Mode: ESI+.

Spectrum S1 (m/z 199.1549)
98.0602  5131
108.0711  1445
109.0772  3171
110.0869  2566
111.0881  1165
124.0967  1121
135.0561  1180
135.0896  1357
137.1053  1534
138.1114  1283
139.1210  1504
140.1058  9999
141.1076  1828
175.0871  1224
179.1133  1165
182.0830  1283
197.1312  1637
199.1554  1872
No formula scored well. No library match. RT = 2.2 min

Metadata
Source: Solanum tuberosum
Instrument: maXis Impact
Strain: Russet Burbank
Material: potato tuber
Flesh color: White
Method: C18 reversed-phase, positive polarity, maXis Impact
Treatment: Chips
Dataset: Potato Metabolites - C18-LC-MS/MS - Positive Polarity
